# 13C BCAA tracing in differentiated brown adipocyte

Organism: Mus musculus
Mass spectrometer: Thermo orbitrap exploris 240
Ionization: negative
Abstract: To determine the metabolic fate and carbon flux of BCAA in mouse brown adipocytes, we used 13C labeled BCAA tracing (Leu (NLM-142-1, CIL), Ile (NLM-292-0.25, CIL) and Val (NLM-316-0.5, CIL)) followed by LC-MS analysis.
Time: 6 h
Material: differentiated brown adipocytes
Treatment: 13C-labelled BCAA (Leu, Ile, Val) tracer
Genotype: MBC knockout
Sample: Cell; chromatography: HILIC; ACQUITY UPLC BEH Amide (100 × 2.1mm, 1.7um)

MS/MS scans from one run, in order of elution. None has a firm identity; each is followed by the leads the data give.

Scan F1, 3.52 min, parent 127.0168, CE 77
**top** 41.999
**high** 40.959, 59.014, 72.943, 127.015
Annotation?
Best ion formula, uncertain: C3H8ClO3-.

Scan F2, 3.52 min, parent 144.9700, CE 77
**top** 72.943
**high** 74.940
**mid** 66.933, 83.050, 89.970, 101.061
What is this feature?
Reads as inorganic or metal-containing ion.

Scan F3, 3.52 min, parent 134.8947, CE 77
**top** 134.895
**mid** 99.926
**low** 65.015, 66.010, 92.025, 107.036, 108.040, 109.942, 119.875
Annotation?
No annotation. The spectrum may be mixed.

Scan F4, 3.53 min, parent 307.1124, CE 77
**top** 98.025 [C4H4NO2-], 229.135 [C14H17N2O- loss of CH2O2S]
**high** 233.093 [C12H13N2O3- loss of C3H6S]
**mid** 70.030 [C3H4NO-], 115.051 [C4H7N2O2- loss of C11H12OS], 134.061 [C8H8NO- (piece *NC(=O)Cc1ccccc1)], 137.072 [C7H9N2O- loss of C8H10O2S], 189.103 [C11H13N2O- loss of C4H6O2S]
**low** 72.943, 74.007, 82.017, 83.025 [C3H3N2O-], 85.041, 91.055, 102.134, 107.847, 117.035 [C8H5O- (piece *C(=O)Cc1ccccc1)], 139.054, 158.061, 208.908, 229.787, 307.112 [C15H19N2O3S- precursor]
What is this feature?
Likely benzylpenilloic acid, CC1(C)SC(CNC(=O)Cc2ccccc2)NC1C(=O)O (C15H20N2O3S, [M-H]-).
Possible structures for C15H20N2O3S [M-H]- (probability): benzylpenilloic acid, CC1(C)SC(CNC(=O)Cc2ccccc2)NC1C(=O)O: 0.78 | other: 0.22

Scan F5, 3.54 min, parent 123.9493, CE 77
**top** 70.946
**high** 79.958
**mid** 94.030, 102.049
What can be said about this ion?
Reads as inorganic or metal-containing ion. This scan alone may not settle the call.

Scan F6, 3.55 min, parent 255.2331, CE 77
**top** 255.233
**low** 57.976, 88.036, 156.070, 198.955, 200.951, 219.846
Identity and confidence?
Best ion formula, uncertain: C16H31O2-.

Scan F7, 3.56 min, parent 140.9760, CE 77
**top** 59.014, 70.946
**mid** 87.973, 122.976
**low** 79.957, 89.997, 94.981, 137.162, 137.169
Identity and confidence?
Reads as inorganic or metal-containing ion.

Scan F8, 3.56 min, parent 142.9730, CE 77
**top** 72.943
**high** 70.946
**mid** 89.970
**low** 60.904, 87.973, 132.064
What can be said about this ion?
Reads as inorganic or metal-containing ion.

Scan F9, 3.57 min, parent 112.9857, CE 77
**top** 68.996 [CF3- loss of CO2]
**mid** 112.986 [C2F3O2- precursor]
**low** 40.019, 41.003, 41.999
What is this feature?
Likely Trifluoroacetic acid, O=C(O)C(F)(F)F (C2HF3O2, [M-H]-). Likely class: Carboxylic acids and derivatives.
Possible structures for C2HF3O2 [M-H]- (probability): Trifluoroacetic acid, O=C(O)C(F)(F)F: 0.82 | other: 0.18

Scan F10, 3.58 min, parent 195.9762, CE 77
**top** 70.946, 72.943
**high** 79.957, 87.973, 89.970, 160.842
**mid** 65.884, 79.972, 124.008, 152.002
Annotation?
Reads as inorganic or metal-containing ion.

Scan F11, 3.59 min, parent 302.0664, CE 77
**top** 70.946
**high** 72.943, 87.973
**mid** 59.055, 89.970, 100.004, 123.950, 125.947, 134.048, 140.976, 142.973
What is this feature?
Reads as inorganic or metal-containing ion.

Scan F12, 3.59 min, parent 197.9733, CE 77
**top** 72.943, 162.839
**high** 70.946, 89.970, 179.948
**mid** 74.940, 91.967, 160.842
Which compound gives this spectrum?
Reads as inorganic or metal-containing ion.

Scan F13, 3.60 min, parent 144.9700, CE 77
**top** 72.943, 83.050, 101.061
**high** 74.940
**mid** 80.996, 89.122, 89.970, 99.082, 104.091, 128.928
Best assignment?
Reads as inorganic or metal-containing ion. This scan alone may not settle the call.

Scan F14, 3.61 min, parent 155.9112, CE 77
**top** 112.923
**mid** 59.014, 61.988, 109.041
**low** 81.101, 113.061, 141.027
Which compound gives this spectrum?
Reads as inorganic or metal-containing ion. This scan alone may not settle the call.

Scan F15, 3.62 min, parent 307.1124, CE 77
**top** 98.025 [C4H4NO2-], 229.135 [C14H17N2O- loss of CH2O2S]
**high** 119.088
**mid** 98.896, 164.911, 203.224, 216.088
Annotation?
Likely benzylpenilloic acid, CC1(C)SC(CNC(=O)Cc2ccccc2)NC1C(=O)O (C15H20N2O3S, [M-H]-). This scan alone may not settle the call.
Possible structures for C15H20N2O3S [M-H]- (probability): benzylpenilloic acid, CC1(C)SC(CNC(=O)Cc2ccccc2)NC1C(=O)O: 0.73 | other: 0.27
